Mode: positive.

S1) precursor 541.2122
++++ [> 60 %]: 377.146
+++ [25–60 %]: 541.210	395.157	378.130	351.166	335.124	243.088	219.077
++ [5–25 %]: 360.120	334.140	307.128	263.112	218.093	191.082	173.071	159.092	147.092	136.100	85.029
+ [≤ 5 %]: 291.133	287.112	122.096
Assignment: Fragments with one fitting formula: 159.092 C10H11N2+, 147.092 C9H11N2+, 85.029 C4H5O2+. Elutes at 1.4 min.

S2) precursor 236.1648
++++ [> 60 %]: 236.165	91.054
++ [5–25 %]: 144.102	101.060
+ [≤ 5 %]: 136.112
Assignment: Likely formula C14H22NO2 ([M]+, ion C14H22NO2+). Elutes at 1.4 min.
Peak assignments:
  m/z 236.165 C14H22NO2+ precursor
  m/z 144.102 C7H14NO2+
  m/z 136.112 C9H14N+
  m/z 101.060 C5H9O2+
  m/z 91.054 C7H7+
Possible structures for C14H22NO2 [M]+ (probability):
  C[N+](C)(CCCCC(=O)O)Cc1ccccc1 (in silico) (0.17)
  other (0.83)

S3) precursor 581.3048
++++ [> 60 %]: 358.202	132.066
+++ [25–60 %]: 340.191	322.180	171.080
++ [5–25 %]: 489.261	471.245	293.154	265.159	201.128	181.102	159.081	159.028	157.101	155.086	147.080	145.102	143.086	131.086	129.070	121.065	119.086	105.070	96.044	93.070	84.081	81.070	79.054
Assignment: Fragments with one fitting formula: 157.101 C12H13+, 155.086 C12H11+, 145.102 C11H13+, 143.086 C11H11+, 132.066 C5H10NO3+, 131.086 C10H11+, 129.070 C10H9+, 121.065 C8H9O+, 119.086 C9H11+, 105.070 C8H9+, 93.070 C7H9+, 84.081 C5H10N+, 81.070 C6H9+, 79.054 C6H7+. Elutes at 1.5 min.

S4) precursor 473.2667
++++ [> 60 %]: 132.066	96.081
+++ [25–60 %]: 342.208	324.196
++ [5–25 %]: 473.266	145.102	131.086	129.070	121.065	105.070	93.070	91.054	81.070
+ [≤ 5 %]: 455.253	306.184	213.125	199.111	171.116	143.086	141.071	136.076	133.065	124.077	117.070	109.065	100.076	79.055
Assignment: Likely formula C26H36N2O6 ([M+H]+, ion C26H37N2O6+). Likely class: Organooxygen compounds. Elutes at 1.6 min.
Peak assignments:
  m/z 473.266 C26H37N2O6+ precursor
  m/z 342.208 C21H28NO3+
  m/z 324.196 C21H26NO2+
  m/z 145.102 C11H13+
  m/z 143.086 C11H11+
  m/z 132.066 C5H10NO3+
  m/z 131.086 C10H11+
  m/z 129.070 C10H9+
  m/z 121.065 C8H9O+
  m/z 109.065 C7H9O+
  m/z 105.070 C8H9+
  m/z 100.076 C5H10NO+
  m/z 96.081 C6H10N+
  m/z 93.070 C7H9+
  m/z 91.054 C7H7+
  m/z 81.070 C6H9+
  m/z 79.055 C6H7+
Possible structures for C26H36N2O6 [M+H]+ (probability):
  Macrotermycin A, CC1C=CC=CC=CC=CC=CC(OC2OCC(O)C(O)C2N)C(C)(O)C=CC=CC(=O)NC1 (0.06)
  Macrotermycin B, CC1C=CC=CC2C=CC3C=CC(OC4OCC(O)C(O)C4N)C4(C)OC(CC(=O)NC1)C2C34 (0.06)
  other (0.88)

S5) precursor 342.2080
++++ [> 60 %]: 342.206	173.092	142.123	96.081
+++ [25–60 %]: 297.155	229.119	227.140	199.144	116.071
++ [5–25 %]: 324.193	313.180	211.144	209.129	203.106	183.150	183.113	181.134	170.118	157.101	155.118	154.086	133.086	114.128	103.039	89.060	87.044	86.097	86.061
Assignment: Fragments with one fitting formula: 157.101 C12H13+, 116.071 C5H10NO2+, 114.128 C7H16N+, 103.039 C4H7O3+, 96.081 C6H10N+, 89.060 C4H9O2+, 87.044 C4H7O2+, 86.097 C5H12N+, 86.061 C4H8NO+. Elutes at 1.6 min.

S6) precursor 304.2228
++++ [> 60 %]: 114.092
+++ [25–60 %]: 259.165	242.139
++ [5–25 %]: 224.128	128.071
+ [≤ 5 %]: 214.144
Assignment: Tentative composition C14H30N3O4+. Elutes at 1.6 min.
Peak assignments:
  m/z 259.165 C12H23N2O4+
  m/z 214.144 C11H20NO3+
  m/z 128.071 C6H10NO2+
  m/z 114.092 C6H12NO+

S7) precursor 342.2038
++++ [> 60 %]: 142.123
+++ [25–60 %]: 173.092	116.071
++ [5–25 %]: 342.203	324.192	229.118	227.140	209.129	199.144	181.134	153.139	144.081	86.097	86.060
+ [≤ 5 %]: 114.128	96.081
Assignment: Tentative formulas, best first: C16H28N3O5+ (score 0.62, explains 98%). The first would be C16H27N3O5 as [M+H]+. If C16H28N3O5+: fragments: 324.192 C16H26N3O4+, 229.118 C10H17N2O4+, 227.140 C11H19N2O3+, 209.129 C11H17N2O2+, 199.144 C10H19N2O2+, 181.134 C10H17N2O+, 173.092 C7H13N2O3+, 153.139 C9H17N2+, 144.081 C10H10N+, 142.123 C8H16NO+, 116.071 C5H10NO2+, 114.128 C7H16N+, 96.081 C6H10N+, 86.097 C5H12N+, 86.060 C4H8NO+. Elutes at 1.7 min.

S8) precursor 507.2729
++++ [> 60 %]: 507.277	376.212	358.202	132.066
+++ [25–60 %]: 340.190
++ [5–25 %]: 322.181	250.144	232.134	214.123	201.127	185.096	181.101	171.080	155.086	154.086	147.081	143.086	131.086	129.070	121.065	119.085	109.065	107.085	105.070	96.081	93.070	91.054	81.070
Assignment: Fragments with one fitting formula: 155.086 C12H11+, 143.086 C11H11+, 132.066 C5H10NO3+, 131.086 C10H11+, 129.070 C10H9+, 121.065 C8H9O+, 119.085 C9H11+, 107.085 C8H11+, 105.070 C8H9+, 96.081 C6H10N+, 93.070 C7H9+, 91.054 C7H7+, 81.070 C6H9+. Elutes at 1.7 min.

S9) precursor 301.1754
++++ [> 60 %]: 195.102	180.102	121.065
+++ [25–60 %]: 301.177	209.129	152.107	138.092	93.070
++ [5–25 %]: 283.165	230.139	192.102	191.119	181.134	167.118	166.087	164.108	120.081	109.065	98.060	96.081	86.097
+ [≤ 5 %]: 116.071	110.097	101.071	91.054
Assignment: Tentative composition C14H25N2O5+. Elutes at 1.8 min.
Peak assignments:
  m/z 301.177 C14H25N2O5+ precursor
  m/z 283.165 C14H23N2O4+
  m/z 230.139 C11H20NO4+
  m/z 209.129 C11H17N2O2+
  m/z 195.102 C11H15O3+
  m/z 192.102 C11H14NO2+
  m/z 191.119 C11H15N2O+
  m/z 181.134 C10H17N2O+
  m/z 180.102 C10H14NO2+
  m/z 167.118 C9H15N2O+
  m/z 166.087 C9H12NO2+
  m/z 164.108 C10H14NO+
  m/z 152.107 C9H14NO+
  m/z 138.092 C8H12NO+
  m/z 121.065 C8H9O+
  m/z 120.081 C8H10N+
  m/z 116.071 C5H10NO2+
  m/z 110.097 C7H12N+
  m/z 109.065 C7H9O+
  m/z 101.071 C4H9N2O+
  m/z 98.060 C5H8NO+
  m/z 96.081 C6H10N+
  m/z 93.070 C7H9+
  m/z 91.054 C7H7+
  m/z 86.097 C5H12N+

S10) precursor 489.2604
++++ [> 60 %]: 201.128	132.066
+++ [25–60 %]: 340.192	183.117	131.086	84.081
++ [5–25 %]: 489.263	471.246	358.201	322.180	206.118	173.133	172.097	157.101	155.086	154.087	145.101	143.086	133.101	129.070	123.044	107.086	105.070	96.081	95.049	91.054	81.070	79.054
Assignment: Likely formula C26H36N2O7 ([M+H]+, ion C26H37N2O7+). Elutes at 1.8 min.
Peak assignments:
  m/z 489.263 C26H37N2O7+ precursor
  m/z 358.201 C21H28NO4+
  m/z 340.192 C21H26NO3+
  m/z 322.180 C21H24NO2+
  m/z 206.118 C12H16NO2+
  m/z 201.128 C14H17O+
  m/z 183.117 C14H15+
  m/z 173.133 C13H17+
  m/z 172.097 C8H14NO3+
  m/z 157.101 C12H13+
  m/z 155.086 C12H11+
  m/z 154.087 C8H12NO2+
  m/z 145.101 C11H13+
  m/z 143.086 C11H11+
  m/z 133.101 C10H13+
  m/z 132.066 C5H10NO3+
  m/z 131.086 C10H11+
  m/z 129.070 C10H9+
  m/z 123.044 C7H7O2+
  m/z 107.086 C8H11+
  m/z 105.070 C8H9+
  m/z 96.081 C6H10N+
  m/z 95.049 C6H7O+
  m/z 91.054 C7H7+
  m/z 84.081 C5H10N+
  m/z 81.070 C6H9+
  m/z 79.054 C6H7+
Possible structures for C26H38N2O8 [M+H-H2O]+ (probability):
  Macrotermycin C, CC1CNC(=O)C=CC=CC(C)(O)C(OC2OCC(O)C(O)C2N)C=CC=CC=CC=CC(O)C1O (0.10)
  other (0.90)

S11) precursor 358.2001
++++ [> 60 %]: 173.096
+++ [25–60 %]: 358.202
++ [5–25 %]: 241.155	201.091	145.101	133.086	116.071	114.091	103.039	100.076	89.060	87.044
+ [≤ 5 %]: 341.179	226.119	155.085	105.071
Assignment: Tentative composition C21H28NO4+. May be an in-source fragment. Elutes at 1.9 min.
Peak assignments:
  m/z 358.202 C21H28NO4+ precursor
  m/z 201.091 C13H13O2+
  m/z 173.096 C12H13O+
  m/z 155.085 C12H11+
  m/z 145.101 C11H13+
  m/z 116.071 C5H10NO2+
  m/z 114.091 C6H12NO+
  m/z 105.071 C8H9+
  m/z 103.039 C4H7O3+
  m/z 100.076 C5H10NO+
  m/z 87.044 C4H7O2+

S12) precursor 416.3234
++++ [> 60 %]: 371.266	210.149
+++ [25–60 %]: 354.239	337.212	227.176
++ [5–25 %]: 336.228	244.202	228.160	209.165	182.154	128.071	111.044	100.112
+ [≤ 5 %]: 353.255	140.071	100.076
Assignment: Losses from the precursor: C2H7N to 371.266. Fragments with one fitting formula: 100.112 C6H14N+. Elutes at 1.9 min.

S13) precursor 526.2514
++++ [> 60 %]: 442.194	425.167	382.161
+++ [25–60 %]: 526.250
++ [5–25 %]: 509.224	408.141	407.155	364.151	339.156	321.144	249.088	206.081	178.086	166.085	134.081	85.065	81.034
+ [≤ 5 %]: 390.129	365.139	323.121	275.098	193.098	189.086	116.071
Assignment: Losses from the precursor: NH3 to 509.224. Fragments with one fitting formula: 134.081 C5H12NO3+. Elutes at 1.9 min.

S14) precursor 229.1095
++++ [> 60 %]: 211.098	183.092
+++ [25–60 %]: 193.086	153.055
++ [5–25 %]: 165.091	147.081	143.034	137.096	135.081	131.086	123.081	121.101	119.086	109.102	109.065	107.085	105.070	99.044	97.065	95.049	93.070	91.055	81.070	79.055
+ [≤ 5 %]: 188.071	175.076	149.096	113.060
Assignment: Fragments with one fitting formula: 135.081 C9H11O+, 121.101 C9H13+, 119.086 C9H11+, 109.102 C8H13+, 107.085 C8H11+, 105.070 C8H9+, 97.065 C6H9O+, 93.070 C7H9+, 91.055 C7H7+, 81.070 C6H9+, 79.055 C6H7+. Elutes at 1.9 min.

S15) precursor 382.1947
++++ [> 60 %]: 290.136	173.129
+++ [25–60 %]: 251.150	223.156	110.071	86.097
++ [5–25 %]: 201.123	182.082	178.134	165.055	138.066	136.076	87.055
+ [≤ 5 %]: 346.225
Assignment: Likely formula C18H27N3O6 ([M+H]+, ion C18H28N3O6+). Likely class: Polypeptides. Elutes at 1.9 min.
Peak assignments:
  m/z 290.136 C11H20N3O6+
  m/z 251.150 C11H23O6+
  m/z 223.156 C13H21NO2+•
  m/z 201.123 C9H17N2O3+
  m/z 182.082 C9H12NO3+
  m/z 178.134 C10H16N3+
  m/z 173.129 C8H17N2O2+
  m/z 165.055 C9H9O3+
  m/z 138.066 C6H8N3O+
  m/z 136.076 C8H10NO+
  m/z 110.071 C5H8N3+
  m/z 87.055 C3H7N2O+
  m/z 86.097 C5H12N+
Possible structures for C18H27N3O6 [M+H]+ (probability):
  Ser-Ile-Tyr, CCC(C)C(NC(=O)C(N)CO)C(=O)NC(Cc1ccc(O)cc1)C(=O)O (0.06)
  Ser-Leu-Tyr, CC(C)CC(NC(=O)C(N)CO)C(=O)NC(Cc1ccc(O)cc1)C(=O)O (0.06)
  other (0.88)

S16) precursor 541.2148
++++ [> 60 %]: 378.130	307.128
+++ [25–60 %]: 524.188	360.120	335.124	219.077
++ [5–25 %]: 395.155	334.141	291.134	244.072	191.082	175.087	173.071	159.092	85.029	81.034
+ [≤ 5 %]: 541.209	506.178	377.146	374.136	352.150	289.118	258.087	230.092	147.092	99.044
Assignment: Losses from the precursor: NH3 to 524.188. Tentative formulas, best first: C23H33N4O11+ (score 0.54, explains 100%); C26H34N2NaO9+ (score 0.27, explains 100%); C24H37N4O6S2+ (score 0.12, explains 100%). If C23H33N4O11+: fragment formulas: 524.188 C23H30N3O11+, 378.130 C17H20N3O7+, 360.120 C17H18N3O6+, 335.124 C16H19N2O6+, 334.141 C16H20N3O5+, 307.128 C15H19N2O5+, 291.134 C15H19N2O4+, 258.087 C13H12N3O3+, 244.072 C12H10N3O3+, 219.077 C11H11N2O3+, 191.082 C10H11N2O2+, 175.087 C10H11N2O+, 173.071 C10H9N2O+, 159.092 C10H11N2+, 147.092 C9H11N2+, 85.029 C4H5O2+, 81.034 C5H5O+. Elutes at 2.0 min.

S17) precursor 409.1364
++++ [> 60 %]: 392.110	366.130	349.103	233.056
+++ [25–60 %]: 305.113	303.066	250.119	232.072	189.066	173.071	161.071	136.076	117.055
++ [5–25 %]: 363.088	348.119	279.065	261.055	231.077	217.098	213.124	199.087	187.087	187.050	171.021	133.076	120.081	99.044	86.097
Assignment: Losses from the precursor: NH3 to 392.110, HNCO to 366.130. Tentative formulas, best first: C17H21N4O8+ (score 0.73, explains 91%); C20H22N2NaO6+ (score 0.23, explains 100%). The first would be C17H20N4O8 as [M+H]+. If C17H21N4O8+: fragments: 392.110 C17H18N3O8+, 366.130 C16H20N3O7+, 349.103 C16H17N2O7+, 348.119 C16H18N3O6+, 305.113 C15H17N2O5+, 250.119 C12H16N3O3+, 233.056 C11H9N2O4+, 232.072 C11H10N3O3+, 231.077 C12H11N2O3+, 217.098 C12H13N2O2+, 213.124 C10H17N2O3+, 199.087 C12H11N2O+, 189.066 C10H9N2O2+, 187.087 C11H11N2O+, 187.050 C10H7N2O2+, 173.071 C10H9N2O+, 161.071 C9H9N2O+, 136.076 C8H10NO+, 133.076 C8H9N2+, 120.081 C8H10N+, 117.055 C5H9O3+, 99.044 C5H7O2+, 86.097 C5H12N+. Elutes at 2.0 min.

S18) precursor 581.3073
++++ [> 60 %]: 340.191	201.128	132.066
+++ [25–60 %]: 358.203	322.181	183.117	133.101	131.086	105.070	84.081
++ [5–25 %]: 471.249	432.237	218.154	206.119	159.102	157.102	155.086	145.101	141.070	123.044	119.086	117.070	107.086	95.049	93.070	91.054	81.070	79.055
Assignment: Likely formula C29H44N2O10 ([M+H]+, ion C29H45N2O10+). Elutes at 2.0 min.
Peak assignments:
  m/z 471.249 C26H35N2O6+
  m/z 432.237 C24H34NO6+
  m/z 358.203 C21H28NO4+
  m/z 340.191 C21H26NO3+
  m/z 218.154 C14H20NO+
  m/z 206.119 C12H16NO2+
  m/z 201.128 C14H17O+
  m/z 183.117 C14H15+
  m/z 159.102 C8H15O3+
  m/z 157.102 C12H13+
  m/z 155.086 C12H11+
  m/z 145.101 C11H13+
  m/z 141.070 C11H9+
  m/z 133.101 C10H13+
  m/z 132.066 C5H10NO3+
  m/z 131.086 C10H11+
  m/z 123.044 C7H7O2+
  m/z 119.086 C9H11+
  m/z 117.070 C9H9+
  m/z 107.086 C8H11+
  m/z 105.070 C8H9+
  m/z 95.049 C6H7O+
  m/z 93.070 C7H9+
  m/z 91.054 C7H7+
  m/z 84.081 C5H10N+
  m/z 81.070 C6H9+
  m/z 79.055 C6H7+

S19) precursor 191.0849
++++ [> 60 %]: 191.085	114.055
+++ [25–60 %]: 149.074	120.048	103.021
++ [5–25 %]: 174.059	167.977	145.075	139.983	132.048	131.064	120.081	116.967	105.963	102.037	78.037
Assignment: Likely formula C7H14N2O2S ([M+H]+, ion C7H15N2O2S+). Likely class: Carboxylic acids and derivatives. Elutes at 2.1 min.
Peak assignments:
  m/z 191.085 C7H15N2O2S+ precursor
  m/z 174.059 C7H12NO2S+
  m/z 149.074 C5H13N2OS+
  m/z 132.048 C5H10NOS+
  m/z 131.064 C5H11N2S+
  m/z 120.048 C4H10NOS+
  m/z 114.055 C5H8NO2+
  m/z 103.021 C4H7OS+
  m/z 102.037 C4H8NS+
  m/z 78.037 C2H8NS+
Possible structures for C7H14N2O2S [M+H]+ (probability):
  S-[2-(3-aminopropanoylamino)ethyl] ethanethioate, CC(=O)SCCNC(=O)CCN (0.38)
  CC(=O)NCCC(=O)SCCN (in silico) (0.04)
  other (0.58)

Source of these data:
Organism or sample type: Amycolatopsis
Instrument: Q-Exactive
Preparation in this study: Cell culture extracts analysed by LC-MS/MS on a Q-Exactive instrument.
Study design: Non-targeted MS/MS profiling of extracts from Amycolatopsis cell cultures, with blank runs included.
Material: cell culture extract
Method: Q-Exactive LC-MS/MS
Project: Amycolatopsis Extracts
